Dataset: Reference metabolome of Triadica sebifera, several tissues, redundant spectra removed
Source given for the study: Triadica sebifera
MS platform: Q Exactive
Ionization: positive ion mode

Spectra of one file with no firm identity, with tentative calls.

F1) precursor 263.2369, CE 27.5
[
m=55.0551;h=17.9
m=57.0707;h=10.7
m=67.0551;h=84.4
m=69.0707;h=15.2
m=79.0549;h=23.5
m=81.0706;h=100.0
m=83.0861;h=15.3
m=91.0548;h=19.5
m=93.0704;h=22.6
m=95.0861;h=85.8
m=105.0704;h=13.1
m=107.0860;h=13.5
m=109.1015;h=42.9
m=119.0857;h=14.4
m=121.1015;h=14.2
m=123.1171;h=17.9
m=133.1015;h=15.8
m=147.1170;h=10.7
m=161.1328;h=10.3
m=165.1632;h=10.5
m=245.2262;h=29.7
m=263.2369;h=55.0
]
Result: Composition C18H31O+; not identified further.
Peak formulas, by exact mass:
  263.2369 precursor
  245.2262 C18H29+ (H2O lost)
  165.1632 C12H21+ (C6H10O lost)
  161.1328 C12H17+
  147.1170 C11H15+
  133.1015 C10H13+
  123.1171 C9H15+
  121.1015 C9H13+
  119.0857 C9H11+
  109.1015 C8H13+
  107.0860 C8H11+
  105.0704 C8H9+
  95.0861 C7H11+
  93.0704 C7H9+
  91.0548 C7H7+
  83.0861 C6H11+
  81.0706 C6H9+
  79.0549 C6H7+
  69.0707 C5H9+
  67.0551 C5H7+
  57.0707 C4H9+
  55.0551 C4H7+

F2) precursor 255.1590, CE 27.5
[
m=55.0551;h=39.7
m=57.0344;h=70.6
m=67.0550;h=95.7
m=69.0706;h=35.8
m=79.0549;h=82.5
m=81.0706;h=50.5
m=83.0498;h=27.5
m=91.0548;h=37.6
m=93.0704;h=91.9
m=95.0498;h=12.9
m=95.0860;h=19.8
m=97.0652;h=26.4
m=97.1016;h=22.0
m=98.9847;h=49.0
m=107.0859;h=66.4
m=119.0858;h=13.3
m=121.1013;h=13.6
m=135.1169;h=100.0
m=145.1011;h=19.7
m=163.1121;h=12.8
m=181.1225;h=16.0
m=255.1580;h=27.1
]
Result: C14H23O4+; most likely C14H22O4 as [M+H]+. No structure assigned.
Peak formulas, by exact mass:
  255.1580 precursor
  181.1225 C11H17O2+ (C3H6O2 lost)
  163.1121 C11H15O+ (C3H8O3 lost)
  145.1011 C11H13+
  135.1169 C10H15+
  121.1013 C9H13+
  119.0858 C9H11+
  107.0859 C8H11+
  97.1016 C7H13+
  97.0652 C6H9O+
  95.0860 C7H11+
  95.0498 C6H7O+
  93.0704 C7H9+
  91.0548 C7H7+
  83.0498 C5H7O+
  81.0706 C6H9+
  79.0549 C6H7+
  69.0706 C5H9+
  67.0550 C5H7+
  57.0344 C3H5O+
  55.0551 C4H7+

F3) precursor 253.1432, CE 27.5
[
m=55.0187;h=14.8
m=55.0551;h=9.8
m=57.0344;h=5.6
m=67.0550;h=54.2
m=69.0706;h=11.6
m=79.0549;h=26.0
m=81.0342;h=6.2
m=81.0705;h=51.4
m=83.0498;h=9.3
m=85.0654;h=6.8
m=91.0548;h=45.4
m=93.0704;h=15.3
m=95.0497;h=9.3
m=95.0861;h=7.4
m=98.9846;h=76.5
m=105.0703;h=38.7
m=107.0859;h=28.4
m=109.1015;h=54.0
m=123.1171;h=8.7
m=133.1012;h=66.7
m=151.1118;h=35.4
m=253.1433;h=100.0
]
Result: Composition C14H21O4+; not identified further.
Peak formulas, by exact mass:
  253.1433 precursor
  151.1118 C10H15O+
  133.1012 C10H13+
  123.1171 C9H15+
  109.1015 C8H13+
  107.0859 C8H11+
  105.0703 C8H9+
  95.0861 C7H11+
  95.0497 C6H7O+
  93.0704 C7H9+
  91.0548 C7H7+
  85.0654 C5H9O+
  83.0498 C5H7O+
  81.0705 C6H9+
  81.0342 C5H5O+
  79.0549 C6H7+
  69.0706 C5H9+
  67.0550 C5H7+
  57.0344 C3H5O+
  55.0551 C4H7+
  55.0187 C3H3O+

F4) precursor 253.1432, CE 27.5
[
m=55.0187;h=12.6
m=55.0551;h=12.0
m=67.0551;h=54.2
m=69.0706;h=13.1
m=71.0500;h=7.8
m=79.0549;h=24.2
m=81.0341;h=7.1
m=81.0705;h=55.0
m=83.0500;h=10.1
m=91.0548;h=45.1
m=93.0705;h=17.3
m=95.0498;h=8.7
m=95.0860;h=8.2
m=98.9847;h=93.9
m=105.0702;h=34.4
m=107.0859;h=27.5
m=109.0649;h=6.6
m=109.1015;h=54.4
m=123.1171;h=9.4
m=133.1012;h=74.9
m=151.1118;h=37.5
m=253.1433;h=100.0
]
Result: Composition C14H21O4+; not identified further.
Peak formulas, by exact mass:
  253.1433 precursor
  151.1118 C10H15O+
  133.1012 C10H13+
  123.1171 C9H15+
  109.1015 C8H13+
  109.0649 C7H9O+
  107.0859 C8H11+
  105.0702 C8H9+
  95.0860 C7H11+
  95.0498 C6H7O+
  93.0705 C7H9+
  91.0548 C7H7+
  83.0500 C5H7O+
  81.0705 C6H9+
  81.0341 C5H5O+
  79.0549 C6H7+
  71.0500 C4H7O+
  69.0706 C5H9+
  67.0551 C5H7+
  55.0551 C4H7+
  55.0187 C3H3O+

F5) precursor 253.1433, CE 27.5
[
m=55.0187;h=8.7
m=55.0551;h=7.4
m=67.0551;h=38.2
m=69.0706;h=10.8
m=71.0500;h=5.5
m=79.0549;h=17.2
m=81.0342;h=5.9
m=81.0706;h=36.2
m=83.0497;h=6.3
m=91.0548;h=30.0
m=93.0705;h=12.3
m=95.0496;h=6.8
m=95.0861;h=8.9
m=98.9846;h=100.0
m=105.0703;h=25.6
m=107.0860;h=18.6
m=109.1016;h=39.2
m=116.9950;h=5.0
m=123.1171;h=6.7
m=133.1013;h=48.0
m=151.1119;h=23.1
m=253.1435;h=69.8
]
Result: Composition C14H21O4+; not identified further.
Peak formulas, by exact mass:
  253.1435 precursor
  151.1119 C10H15O+
  133.1013 C10H13+
  123.1171 C9H15+
  109.1016 C8H13+
  107.0860 C8H11+
  105.0703 C8H9+
  95.0861 C7H11+
  95.0496 C6H7O+
  93.0705 C7H9+
  91.0548 C7H7+
  83.0497 C5H7O+
  81.0706 C6H9+
  81.0342 C5H5O+
  79.0549 C6H7+
  71.0500 C4H7O+
  69.0706 C5H9+
  67.0551 C5H7+
  55.0551 C4H7+
  55.0187 C3H3O+

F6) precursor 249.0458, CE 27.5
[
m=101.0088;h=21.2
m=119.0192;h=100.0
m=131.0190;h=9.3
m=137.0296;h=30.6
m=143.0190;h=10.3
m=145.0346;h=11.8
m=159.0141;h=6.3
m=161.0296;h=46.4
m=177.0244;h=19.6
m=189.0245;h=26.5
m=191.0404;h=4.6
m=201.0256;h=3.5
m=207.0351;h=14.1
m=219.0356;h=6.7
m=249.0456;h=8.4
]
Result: Neutral losses: C2H2O to 207.0351, C2H4O2 to 189.0245.

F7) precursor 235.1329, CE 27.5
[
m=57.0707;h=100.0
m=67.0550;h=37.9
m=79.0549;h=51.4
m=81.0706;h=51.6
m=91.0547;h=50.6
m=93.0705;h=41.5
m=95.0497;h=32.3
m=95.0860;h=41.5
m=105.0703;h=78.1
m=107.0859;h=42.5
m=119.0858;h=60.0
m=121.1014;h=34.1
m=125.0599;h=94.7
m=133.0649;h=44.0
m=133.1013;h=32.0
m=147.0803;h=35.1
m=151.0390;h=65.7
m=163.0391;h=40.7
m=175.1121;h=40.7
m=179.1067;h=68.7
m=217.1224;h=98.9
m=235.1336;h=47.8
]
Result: C14H19O3+; most likely C14H18O3 as [M+H]+. No structure assigned.
Peak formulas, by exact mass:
  235.1336 precursor
  217.1224 C14H17O2+ (H2O lost)
  179.1067 C11H15O2+ (C3H4O lost)
  175.1121 C12H15O+ (C2H4O2 lost)
  163.0391 C9H7O3+ (C5H12 lost)
  151.0390 C8H7O3+ (C6H12 lost)
  147.0803 C10H11O+ (C4H8O2 lost)
  133.1013 C10H13+
  133.0649 C9H9O+
  125.0599 C7H9O2+
  121.1014 C9H13+
  119.0858 C9H11+
  107.0859 C8H11+
  105.0703 C8H9+
  95.0860 C7H11+
  95.0497 C6H7O+
  93.0705 C7H9+
  91.0547 C7H7+
  81.0706 C6H9+
  79.0549 C6H7+
  67.0550 C5H7+
  57.0707 C4H9+
Structure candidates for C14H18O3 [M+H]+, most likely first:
  CC(C)=CCC1C(C)=CCC2C(=O)OC(=O)C21: 0.06
  C=C1CCCC2(C)CC3(O)OC(=O)C=C3CC12: 0.04
  other: 0.90

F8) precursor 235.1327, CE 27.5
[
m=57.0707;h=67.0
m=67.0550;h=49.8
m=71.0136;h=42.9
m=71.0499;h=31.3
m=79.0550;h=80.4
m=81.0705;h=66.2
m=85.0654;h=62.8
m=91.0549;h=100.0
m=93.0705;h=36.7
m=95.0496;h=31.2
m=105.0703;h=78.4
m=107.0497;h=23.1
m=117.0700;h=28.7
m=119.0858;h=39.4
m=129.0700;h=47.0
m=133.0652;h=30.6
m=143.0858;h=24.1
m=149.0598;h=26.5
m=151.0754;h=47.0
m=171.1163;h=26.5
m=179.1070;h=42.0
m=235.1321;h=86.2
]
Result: C14H19O3+; most likely C14H18O3 as [M+H]+. No structure assigned.
Peak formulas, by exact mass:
  235.1321 precursor
  179.1070 C11H15O2+ (C3H4O lost)
  171.1163 C13H15+ (CH2O2 + H2O lost)
  151.0754 C9H11O2+ (C5H8O lost)
  149.0598 C9H9O2+ (C5H10O lost)
  143.0858 C11H11+ (C3H8O3 lost)
  133.0652 C9H9O+
  129.0700 C10H9+
  119.0858 C9H11+
  117.0700 C9H9+
  107.0497 C7H7O+
  105.0703 C8H9+
  95.0496 C6H7O+
  93.0705 C7H9+
  91.0549 C7H7+
  85.0654 C5H9O+
  81.0705 C6H9+
  79.0550 C6H7+
  71.0499 C4H7O+
  71.0136 C3H3O2+
  67.0550 C5H7+
  57.0707 C4H9+

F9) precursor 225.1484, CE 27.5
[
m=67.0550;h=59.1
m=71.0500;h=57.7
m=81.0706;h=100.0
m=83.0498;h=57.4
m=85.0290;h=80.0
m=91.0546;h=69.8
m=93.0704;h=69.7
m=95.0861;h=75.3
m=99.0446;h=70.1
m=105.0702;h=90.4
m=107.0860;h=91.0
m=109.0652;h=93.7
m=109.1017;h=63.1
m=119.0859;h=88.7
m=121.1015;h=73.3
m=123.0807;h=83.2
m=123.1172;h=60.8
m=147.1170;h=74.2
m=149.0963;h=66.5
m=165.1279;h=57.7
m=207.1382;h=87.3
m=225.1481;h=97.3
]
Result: C13H21O3+; most likely C13H20O3 as [M+H]+. No structure assigned.
Peak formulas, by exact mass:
  225.1481 precursor
  207.1382 C13H19O2+ (H2O lost)
  165.1279 C11H17O+ (C2H4O2 lost)
  149.0963 C10H13O+ (C3H8O2 lost)
  147.1170 C11H15+ (C2H6O3 lost)
  123.1172 C9H15+
  123.0807 C8H11O+
  121.1015 C9H13+
  119.0859 C9H11+
  109.1017 C8H13+
  109.0652 C7H9O+
  107.0860 C8H11+
  105.0702 C8H9+
  99.0446 C5H7O2+
  95.0861 C7H11+
  93.0704 C7H9+
  91.0546 C7H7+
  85.0290 C4H5O2+
  83.0498 C5H7O+
  81.0706 C6H9+
  71.0500 C4H7O+
  67.0550 C5H7+

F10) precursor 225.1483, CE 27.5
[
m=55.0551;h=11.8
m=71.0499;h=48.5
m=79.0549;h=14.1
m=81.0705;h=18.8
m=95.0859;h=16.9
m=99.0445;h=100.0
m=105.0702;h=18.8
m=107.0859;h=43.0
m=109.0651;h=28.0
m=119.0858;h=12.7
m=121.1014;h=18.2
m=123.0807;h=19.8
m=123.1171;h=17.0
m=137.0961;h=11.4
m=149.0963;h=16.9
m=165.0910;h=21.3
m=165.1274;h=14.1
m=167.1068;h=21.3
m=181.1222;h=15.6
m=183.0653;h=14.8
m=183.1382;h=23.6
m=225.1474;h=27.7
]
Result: C13H21O3+; most likely C13H20O3 as [M+H]+. No structure assigned.
Peak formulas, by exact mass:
  225.1474 precursor
  183.1382 C11H19O2+ (C2H2O lost)
  181.1222 C11H17O2+ (C2H4O lost)
  167.1068 C10H15O2+ (C3H6O lost)
  165.1274 C11H17O+ (C2H4O2 lost)
  165.0910 C10H13O2+ (C3H8O lost)
  149.0963 C10H13O+ (C3H8O2 lost)
  137.0961 C9H13O+ (C4H8O2 lost)
  123.1171 C9H15+
  123.0807 C8H11O+
  121.1014 C9H13+
  119.0858 C9H11+
  109.0651 C7H9O+
  107.0859 C8H11+
  105.0702 C8H9+
  99.0445 C5H7O2+
  95.0859 C7H11+
  81.0705 C6H9+
  79.0549 C6H7+
  71.0499 C4H7O+
  55.0551 C4H7+

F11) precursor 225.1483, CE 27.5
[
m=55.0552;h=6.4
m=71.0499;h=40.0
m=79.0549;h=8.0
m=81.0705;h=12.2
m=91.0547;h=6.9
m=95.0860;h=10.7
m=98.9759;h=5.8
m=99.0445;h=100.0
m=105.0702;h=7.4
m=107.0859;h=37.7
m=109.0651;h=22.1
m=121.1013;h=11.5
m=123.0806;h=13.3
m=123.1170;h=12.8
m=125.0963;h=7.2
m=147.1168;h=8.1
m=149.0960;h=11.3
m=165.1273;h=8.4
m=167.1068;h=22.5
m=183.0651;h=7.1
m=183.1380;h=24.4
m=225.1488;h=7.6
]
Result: C13H21O3+; most likely C13H20O3 as [M+H]+. No structure assigned.
Peak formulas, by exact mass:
  225.1488 precursor
  183.1380 C11H19O2+ (C2H2O lost)
  167.1068 C10H15O2+ (C3H6O lost)
  165.1273 C11H17O+ (C2H4O2 lost)
  149.0960 C10H13O+ (C3H8O2 lost)
  147.1168 C11H15+ (C2H6O3 lost)
  125.0963 C8H13O+
  123.1170 C9H15+
  123.0806 C8H11O+
  121.1013 C9H13+
  109.0651 C7H9O+
  107.0859 C8H11+
  105.0702 C8H9+
  99.0445 C5H7O2+
  95.0860 C7H11+
  91.0547 C7H7+
  81.0705 C6H9+
  79.0549 C6H7+
  71.0499 C4H7O+
  55.0552 C4H7+

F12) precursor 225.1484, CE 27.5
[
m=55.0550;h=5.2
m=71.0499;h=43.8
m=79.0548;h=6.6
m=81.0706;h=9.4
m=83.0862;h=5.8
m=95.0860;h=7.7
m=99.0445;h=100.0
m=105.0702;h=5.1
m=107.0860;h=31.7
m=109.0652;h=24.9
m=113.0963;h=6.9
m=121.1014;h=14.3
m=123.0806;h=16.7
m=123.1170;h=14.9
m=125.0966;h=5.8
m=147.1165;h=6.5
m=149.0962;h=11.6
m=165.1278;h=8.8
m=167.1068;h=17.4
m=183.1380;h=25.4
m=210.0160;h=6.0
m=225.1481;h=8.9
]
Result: C13H21O3+; most likely C13H20O3 as [M+H]+. No structure assigned.
Peak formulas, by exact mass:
  225.1481 precursor
  183.1380 C11H19O2+ (C2H2O lost)
  167.1068 C10H15O2+ (C3H6O lost)
  165.1278 C11H17O+ (C2H4O2 lost)
  149.0962 C10H13O+ (C3H8O2 lost)
  147.1165 C11H15+ (C2H6O3 lost)
  125.0966 C8H13O+
  123.1170 C9H15+
  123.0806 C8H11O+
  121.1014 C9H13+
  113.0963 C7H13O+
  109.0652 C7H9O+
  107.0860 C8H11+
  105.0702 C8H9+
  99.0445 C5H7O2+
  95.0860 C7H11+
  83.0862 C6H11+
  81.0706 C6H9+
  79.0548 C6H7+
  71.0499 C4H7O+
  55.0550 C4H7+

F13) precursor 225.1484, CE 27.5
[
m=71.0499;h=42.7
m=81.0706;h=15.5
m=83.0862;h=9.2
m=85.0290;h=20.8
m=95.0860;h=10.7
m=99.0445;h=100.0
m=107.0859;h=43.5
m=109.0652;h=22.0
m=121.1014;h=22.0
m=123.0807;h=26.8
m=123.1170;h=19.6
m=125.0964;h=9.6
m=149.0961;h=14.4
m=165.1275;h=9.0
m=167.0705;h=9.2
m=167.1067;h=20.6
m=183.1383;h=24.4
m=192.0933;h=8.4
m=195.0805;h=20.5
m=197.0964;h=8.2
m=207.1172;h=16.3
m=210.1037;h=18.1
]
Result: C13H21O3+; most likely C13H20O3 as [M+H]+. No structure assigned.
Peak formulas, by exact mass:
  183.1383 C11H19O2+ (C2H2O lost)
  167.1067 C10H15O2+ (C3H6O lost)
  167.0705 C9H11O3+ (C4H10 lost)
  165.1275 C11H17O+ (C2H4O2 lost)
  149.0961 C10H13O+ (C3H8O2 lost)
  125.0964 C8H13O+
  123.1170 C9H15+
  123.0807 C8H11O+
  121.1014 C9H13+
  109.0652 C7H9O+
  107.0859 C8H11+
  99.0445 C5H7O2+
  95.0860 C7H11+
  85.0290 C4H5O2+
  83.0862 C6H11+
  81.0706 C6H9+
  71.0499 C4H7O+

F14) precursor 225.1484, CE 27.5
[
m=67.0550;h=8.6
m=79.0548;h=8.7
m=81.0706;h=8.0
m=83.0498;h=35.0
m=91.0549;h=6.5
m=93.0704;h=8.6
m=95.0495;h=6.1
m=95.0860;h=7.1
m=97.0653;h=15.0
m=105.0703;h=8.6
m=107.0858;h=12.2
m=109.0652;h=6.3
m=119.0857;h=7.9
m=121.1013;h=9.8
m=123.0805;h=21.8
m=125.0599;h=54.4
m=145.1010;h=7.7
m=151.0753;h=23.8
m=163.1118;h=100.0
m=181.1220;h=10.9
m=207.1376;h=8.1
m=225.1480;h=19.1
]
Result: C13H21O3+; most likely C13H20O3 as [M+H]+. No structure assigned.
Peak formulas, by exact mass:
  225.1480 precursor
  207.1376 C13H19O2+ (H2O lost)
  181.1220 C11H17O2+ (C2H4O lost)
  163.1118 C11H15O+ (C2H6O2 lost)
  151.0753 C9H11O2+ (C4H10O lost)
  145.1010 C11H13+ (C2H8O3 lost)
  125.0599 C7H9O2+
  123.0805 C8H11O+
  121.1013 C9H13+
  119.0857 C9H11+
  109.0652 C7H9O+
  107.0858 C8H11+
  105.0703 C8H9+
  97.0653 C6H9O+
  95.0860 C7H11+
  95.0495 C6H7O+
  93.0704 C7H9+
  91.0549 C7H7+
  83.0498 C5H7O+
  81.0706 C6H9+
  79.0548 C6H7+
  67.0550 C5H7+

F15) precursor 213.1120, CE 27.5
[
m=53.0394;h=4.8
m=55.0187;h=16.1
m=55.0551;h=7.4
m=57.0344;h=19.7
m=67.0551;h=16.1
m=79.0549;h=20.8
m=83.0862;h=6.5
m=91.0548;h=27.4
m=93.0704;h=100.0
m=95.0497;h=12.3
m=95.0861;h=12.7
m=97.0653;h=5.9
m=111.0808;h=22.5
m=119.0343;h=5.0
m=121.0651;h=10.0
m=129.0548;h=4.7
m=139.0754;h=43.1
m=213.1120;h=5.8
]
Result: C11H17O4+; most likely C11H16O4 as [M+H]+. No structure assigned.
Peak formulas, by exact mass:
  213.1120 precursor
  139.0754 C8H11O2+ (C3H6O2 lost)
  129.0548 C6H9O3+ (C5H8O lost)
  121.0651 C8H9O+ (C3H8O3 lost)
  119.0343 C4H7O4+ (C7H10 lost)
  111.0808 C7H11O+
  97.0653 C6H9O+
  95.0861 C7H11+
  95.0497 C6H7O+
  93.0704 C7H9+
  91.0548 C7H7+
  83.0862 C6H11+
  79.0549 C6H7+
  67.0551 C5H7+
  57.0344 C3H5O+
  55.0551 C4H7+
  55.0187 C3H3O+
  53.0394 C4H5+
